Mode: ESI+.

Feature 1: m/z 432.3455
m/z 112.0752   15 "C6H10NO+", 161.1312   6 "C12H17+", 273.2207   8 "C19H29O+ (loss of C8H17NO2)", 414.3362   100 "C27H44NO2+ (loss of H2O)", 415.3402   28, 416.3450   6, 430.3292   5.
What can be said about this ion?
[M+H]+ of C27H45NO3; a weak lead is CC1CNC2C(C)C3C(CC4C5CCC6CC(O)CCC6(C)C5CCC43C)OC2(O)C1 or something close to it. Likely class: Steroids and steroid derivatives. Eluted at 3.9 min.
Structure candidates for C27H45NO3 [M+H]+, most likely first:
19% CC1CNC2C(C)C3C(CC4C5CCC6CC(O)CCC6(C)C5CCC43C)OC2(O)C1
6% CC1CNC2(CC1O)OC1CC3C4CCC5CC(O)CCC5(C)C4CCC3(C)C1C2C
3% Peimine, CC1CCC2N(C1)CC1C3CC4C(CC(O)C5CC(O)CCC54C)C3CCC1C2(C)O
72% not listed

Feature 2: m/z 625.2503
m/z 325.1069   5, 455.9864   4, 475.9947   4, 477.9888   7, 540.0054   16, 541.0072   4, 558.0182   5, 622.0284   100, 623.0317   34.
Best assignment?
Tentative composition C36H37N2O8+. Much of the strong signal is not assigned to this ion. Eluted at 4.4 min.

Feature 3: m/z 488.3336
m/z 135.0792   27, 161.1326   43 "C12H17+", 255.2116   40 "C19H27+", 271.2051   80 "C19H27O+", 272.2082   19, 273.2227   49, 361.1778   14, 381.2779   45 "C26H37O2+ (loss of C3H9NO3)", 410.3027   57, 411.3097   19 "C24H43O5+ (loss of C5H3N)", 412.3156   16, 428.3139   100 "C27H42NO3+ (loss of C2H4O2)", 429.3202   25, 430.3192   12, 470.3257   21 "C29H44NO4+ (loss of H2O)", 472.3394   11, 486.2595   12, 488.3339   38 "precursor".
Best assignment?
[M+H]+ of C29H45NO5; a weak lead is CC(=O)OC1CCC2(C)C(CCC3C2CCC2(C)C3CC3OC4(OCC(C)CC4=NO)C(C)C32)C1 or something close to it. Likely class: Steroids and steroid derivatives. Eluted at 4.4 min.
Structure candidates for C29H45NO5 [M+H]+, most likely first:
17% CC(=O)OC1CCC2(C)C(CCC3C2CCC2(C)C3CC3OC4(OCC(C)CC4=NO)C(C)C32)C1
4% CC(=O)OC1CCC2(C)C(CCC3C2CCC2(C)C3CC3OC4(CC(C)CO4)C(=NO)C(C)C32)C1
79% not listed

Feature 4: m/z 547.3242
m/z 255.1491   39 "C16H19N2O+", 256.1515   8, 422.2420   100 "C25H32N3O3+ (loss of C7H11NO)", 423.2456   30, 424.2495   5, 547.3260   16 "precursor".
Identity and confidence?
Ion C32H43N4O4+, likely [M+H]+ of C32H42N4O4; structure open. Likely class: Tetrapyrroles and derivatives. Eluted at 5.0 min.

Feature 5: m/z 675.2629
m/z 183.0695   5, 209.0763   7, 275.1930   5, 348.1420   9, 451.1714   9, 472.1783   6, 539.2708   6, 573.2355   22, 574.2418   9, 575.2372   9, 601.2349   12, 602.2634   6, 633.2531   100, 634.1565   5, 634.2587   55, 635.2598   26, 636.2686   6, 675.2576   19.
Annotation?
No annotation. Eluted at 5.3 min.

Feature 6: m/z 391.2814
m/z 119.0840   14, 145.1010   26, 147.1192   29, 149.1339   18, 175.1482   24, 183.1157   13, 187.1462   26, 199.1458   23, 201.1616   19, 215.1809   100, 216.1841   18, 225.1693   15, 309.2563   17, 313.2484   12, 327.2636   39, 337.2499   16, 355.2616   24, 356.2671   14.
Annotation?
Ion formula C24H39O4+; adduct and structure open. A better scan would help confirm this. Eluted at 5.6 min.

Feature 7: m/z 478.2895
m/z 165.0916   11 "C10H13O2+", 306.2786   100 "C20H36NO+ (loss of C3H9O6P)", 307.2827   21, 337.2713   27 "C21H37O3+ (loss of C2H8NO4P)".
What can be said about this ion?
Ion C23H45NO7P+, likely [M+H]+ of C23H44NO7P; structure open. Likely class: Glycerophospholipids. Eluted at 6.5 min.
Structure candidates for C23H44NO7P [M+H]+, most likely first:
30% GP-NAE 18:2, CCCCCC=CCC=CCCCCCCCC(=O)NCCOP(=O)(O)OCC(O)CO
70% not listed

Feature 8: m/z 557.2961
m/z 95.0854   10 "C7H11+", 109.1014   10 "C8H13+", 123.1165   5 "C9H15+", 191.0015   5 "C6H7O5S+", 221.2268   6 "C16H29+", 239.2371   55 "C16H31O+", 240.2406   9, 257.2475   17 "C16H33O2+", 313.2732   100 "C19H37O3+", 314.2779   20.
Identity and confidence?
Tentatively the lipid SQMG 16:0 (C25H48O11S, [M+H]+). Eluted at 7.2 min.

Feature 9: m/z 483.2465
m/z 95.0829   8, 121.1021   17, 123.1186   7, 148.9980   61 "C2H7NaO4P+", 155.0105   18, 165.0904   7 "C10H13O2+", 166.0910   9, 173.0261   9, 175.1412   9, 189.1181   9, 239.2464   8, 309.2610   11, 313.2172   11 "C21H29O2+ (loss of C2H12NaO5P)", 313.2748   100 "C19H37O3+ (loss of C4H4NaO4P)", 314.2811   19, 335.2628   47, 336.2608   19, 483.2501   28 "precursor".
Which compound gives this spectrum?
[M+Na]+ of C23H41O7P; a weak lead is CCC=CCC=CCC=CCCCCCCCC(=O)OCC(O)COP(=O)(O)OCC or something close to it. Likely class: Glycerophospholipids. This ion alone may not settle the call. Eluted at 7.7 min.

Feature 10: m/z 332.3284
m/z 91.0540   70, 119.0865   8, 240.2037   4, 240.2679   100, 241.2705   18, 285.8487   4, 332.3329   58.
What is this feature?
Tentative formulas, best first: C23H42N+ (score 0.46, explains 44%). Small ions: 91.0540 C7H7+. Often a marker: 91.0540 (benzyl or tropylium); isomers are possible. Eluted at 8.0 min.

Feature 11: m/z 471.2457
m/z 95.0847   10 "C7H11+", 98.9838   30, 109.1007   7 "C8H13+", 133.1003   17 "C10H13+", 134.9511   7, 134.9822   37 "CH5NaO4P+", 145.0946   7, 147.1147   11, 155.0097   49, 173.0223   10, 209.0199   7, 209.0788   7 "C9H14NaO4+", 229.0429   9, 263.2392   7, 337.2729   100 "C21H37O3+ (loss of CH4NaO4P)", 338.2816   15, 359.2576   13, 471.2484   24 "precursor".
Best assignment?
[M+Na]+ of C22H41O7P; a weak lead is CCCCCC=CCC=CCCCCCCCC(=O)OCC(O)COP(=O)(O)OC or something close to it. Likely class: Glycerophospholipids. Eluted at 8.1 min.
Structure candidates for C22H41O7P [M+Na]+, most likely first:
35% CCCCCC=CCC=CCCCCCCCC(=O)OCC(O)COP(=O)(O)OC
4% CCCCCC=CCC=CCCCCCCCC(=O)OC(CO)COP(=O)(O)OC (in silico)
61% not listed

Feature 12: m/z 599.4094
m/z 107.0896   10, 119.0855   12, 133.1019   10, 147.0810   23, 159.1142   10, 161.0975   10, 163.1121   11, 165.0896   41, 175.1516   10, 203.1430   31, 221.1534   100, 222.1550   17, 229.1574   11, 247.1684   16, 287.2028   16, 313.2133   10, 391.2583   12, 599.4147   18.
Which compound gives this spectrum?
Small ions: 163.1121 C11H15O+, 119.0855 C9H11+. Eluted at 8.4 min.

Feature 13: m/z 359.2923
m/z 95.0850   22 "C7H11+", 107.0852   51 "C8H11+", 109.1005   34 "C8H13+", 119.0858   22 "C9H11+", 121.1000   46 "C9H13+", 133.1018   36 "C10H13+", 135.1163   100 "C10H15+", 147.1194   23, 149.1320   53 "C11H17+", 163.1490   39, 175.1471   23 "C13H19+ (loss of C11H20O2)", 177.1629   28 "C13H21+ (loss of C11H18O2)", 189.1619   54, 195.1366   22 "C12H19O2+ (loss of C12H20)", 199.1470   22 "C15H19+ (loss of C9H20O2)", 203.1792   23 "C15H23+ (loss of C9H16O2)", 249.1860   22, 359.2929   22 "precursor".
What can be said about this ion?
Likely Lithocholic acid, CC(CCC(=O)O)C1CCC2C3CCC4CC(O)CCC4(C)C3CCC12C or a close isomer (C24H40O3, [M+H-H2O]+). Likely class: Steroids and steroid derivatives. Eluted at 8.4 min.
Structure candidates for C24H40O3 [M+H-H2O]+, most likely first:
31% Lithocholic acid, CC(CCC(=O)O)C1CCC2C3CCC4CC(O)CCC4(C)C3CCC12C
4% CC(CCC(=O)O)C1CCC2C3CCC4CCCC(O)C4(C)C3CCC12C
3% 7alpha-Hydroxy-5beta-cholan-24-oic Acid, CC(CCC(=O)O)C1CCC2C3C(O)CC4CCCCC4(C)C3CCC12C
62% not listed

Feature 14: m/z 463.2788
m/z 93.0701   6 "C7H9+", 95.0868   18, 98.9834   12 "H4O4P+", 109.1001   7 "C8H13+", 121.1003   4 "C9H13+", 127.0145   11 "C2H8O4P+", 133.1014   6 "C10H13+", 135.1147   6, 149.0943   7, 155.0103   12 "C3H8O5P+", 183.0426   9, 189.1663   5, 201.0513   7 "C5H14O6P+", 245.2274   6, 263.2412   5, 337.2727   100 "C21H37O3+ (loss of C2H7O4P)", 338.2764   24.
Best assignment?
[M+H]+ of C23H43O7P; a weak lead is CCCCCC=CCC=CCCCCCCCC(=O)OCC(O)COP(=O)(O)OCC or something close to it. Likely class: Glycerophospholipids. Eluted at 8.5 min.
Structure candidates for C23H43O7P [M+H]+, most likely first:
33% CCCCCC=CCC=CCCCCCCCC(=O)OCC(O)COP(=O)(O)OCC
5% CCCCCC=CCC=CCCCCCCCC(=O)OC(CO)COP(=O)(O)OCC (in silico)
62% not listed

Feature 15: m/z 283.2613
m/z 79.0541   12 "C6H7+", 81.0712   24, 93.0702   67 "C7H9+ (loss of C11H26O2)", 95.0848   43 "C7H11+ (loss of C11H24O2)", 97.0645   45 "C6H9O+ (loss of C12H26O)", 97.1014   24 "C7H13+ (loss of C11H22O2)", 107.0848   100 "C8H11+ (loss of C10H24O2)", 108.0872   11, 109.1003   39 "C8H13+ (loss of C10H22O2)", 119.0845   13 "C9H11+ (loss of C9H24O2)", 121.1013   51 "C9H13+ (loss of C9H22O2)", 123.1190   21, 125.0947   20, 135.1165   74 "C10H15+ (loss of C8H20O2)", 139.1117   19 "C9H15O+ (loss of C9H20O)", 149.1337   35, 163.1492   27, 191.1798   18.
Best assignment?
Ion C18H35O2+, likely [M+H]+ of C18H34O2; structure open. Likely class: Fatty Acyls. Eluted at 8.9 min.

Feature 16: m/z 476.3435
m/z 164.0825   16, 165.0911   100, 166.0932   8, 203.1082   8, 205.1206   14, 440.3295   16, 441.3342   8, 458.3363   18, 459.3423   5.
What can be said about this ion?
Tentative formulas, best first: C27H46N3O4+ (score 0.20, explains 67%). Mass differences fit H2O to 458.3363. Eluted at 9.1 min.

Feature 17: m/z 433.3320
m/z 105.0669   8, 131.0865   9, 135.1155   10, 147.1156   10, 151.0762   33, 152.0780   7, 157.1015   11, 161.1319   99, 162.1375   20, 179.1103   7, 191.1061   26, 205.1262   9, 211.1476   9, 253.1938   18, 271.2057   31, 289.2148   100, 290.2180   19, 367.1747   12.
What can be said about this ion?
Small ions: 161.1319 C12H17+, 157.1015 C12H13+. Eluted at 9.2 min.

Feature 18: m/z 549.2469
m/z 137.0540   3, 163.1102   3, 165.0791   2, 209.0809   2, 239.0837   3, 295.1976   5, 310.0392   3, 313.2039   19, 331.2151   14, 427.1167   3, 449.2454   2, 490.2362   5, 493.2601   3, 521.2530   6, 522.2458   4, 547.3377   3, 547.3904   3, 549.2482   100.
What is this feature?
Mass differences fit CO to 521.2530. Eluted at 11.5 min.

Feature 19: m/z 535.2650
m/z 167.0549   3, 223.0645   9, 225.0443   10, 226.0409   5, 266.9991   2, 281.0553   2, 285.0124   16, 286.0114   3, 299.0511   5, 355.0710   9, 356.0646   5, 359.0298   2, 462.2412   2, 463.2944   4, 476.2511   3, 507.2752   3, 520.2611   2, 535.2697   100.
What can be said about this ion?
Reads as siloxane background ion. Eluted at 12.2 min.

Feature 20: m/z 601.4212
m/z 105.0694   21 "C8H9+", 119.0857   18 "C9H11+", 121.0998   15, 133.0992   19, 137.0961   26 "C9H13O+", 145.1005   24 "C11H13+", 147.1136   21, 151.0774   23, 165.0885   58, 173.1318   17 "C13H17+", 183.1168   18 "C14H15+", 187.1485   16 "C14H19+", 203.1418   25 "C14H19O+", 211.1470   16 "C16H19+", 221.1541   100 "C14H21O2+", 222.1574   28, 287.1901   15, 352.2345   16.
What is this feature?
Tentative composition C40H57O4+. Likely class: Prenol lipids. Eluted at 12.8 min.

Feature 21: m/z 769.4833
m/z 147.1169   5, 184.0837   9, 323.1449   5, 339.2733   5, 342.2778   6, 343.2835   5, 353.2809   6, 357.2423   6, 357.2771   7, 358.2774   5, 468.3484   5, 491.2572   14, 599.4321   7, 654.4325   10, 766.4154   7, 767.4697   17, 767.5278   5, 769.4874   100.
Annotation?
Small ions: 147.1169 C11H15+. Eluted at 13.2 min.

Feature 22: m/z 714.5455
m/z 250.2534   11 "C17H32N+", 262.2520   100 "C18H32N+", 263.2556   19, 280.2647   13, 504.4767   5 "C33H62NO2+", 516.4781   13 "C34H62NO2+ (loss of C6H14O7)", 517.4788   5, 534.4891   8 "C34H64NO3+ (loss of C6H12O6)".
Best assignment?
Ion C40H76NO9+, likely [M+H]+ of C40H75NO9; structure open. Likely class: Sphingolipids. Eluted at 13.4 min.

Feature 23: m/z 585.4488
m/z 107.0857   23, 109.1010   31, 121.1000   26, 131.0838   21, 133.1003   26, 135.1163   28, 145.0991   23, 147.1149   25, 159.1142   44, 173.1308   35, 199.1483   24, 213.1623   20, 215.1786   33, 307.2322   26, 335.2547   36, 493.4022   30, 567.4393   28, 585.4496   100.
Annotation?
Tentative composition C37H61O5+. Eluted at 13.4 min.

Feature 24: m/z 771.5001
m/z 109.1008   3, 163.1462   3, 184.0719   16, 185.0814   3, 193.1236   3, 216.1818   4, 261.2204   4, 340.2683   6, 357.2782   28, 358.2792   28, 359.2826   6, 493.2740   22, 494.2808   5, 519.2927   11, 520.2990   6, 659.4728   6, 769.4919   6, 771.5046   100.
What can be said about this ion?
Small ions: 109.1008 C8H13+. Eluted at 14.0 min.

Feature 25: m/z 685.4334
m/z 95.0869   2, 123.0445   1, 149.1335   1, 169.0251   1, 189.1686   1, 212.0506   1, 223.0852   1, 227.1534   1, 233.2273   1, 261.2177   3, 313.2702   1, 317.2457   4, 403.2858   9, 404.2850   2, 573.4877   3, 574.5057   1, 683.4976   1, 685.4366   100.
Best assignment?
Ion formula C42H63NaO4P+; adduct and structure open. This ion alone may not settle the call. Eluted at 15.1 min.

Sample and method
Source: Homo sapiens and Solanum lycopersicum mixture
Mass spectrometer: maXis
Sample metadata: extract: 70/30 methanol/water, SPE Oasis HLB; serum percent: 0; material: mixture of human serum (NIST SRM 1950), human fecal extracts and tomato seedling extract
Dataset: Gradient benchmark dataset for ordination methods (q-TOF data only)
Keywords: Non targeted LC-MS/MS, metabolomics, Benchmarking dataset, Gradient benchmarking dataset, Pyramid benchmarking dataset
Repository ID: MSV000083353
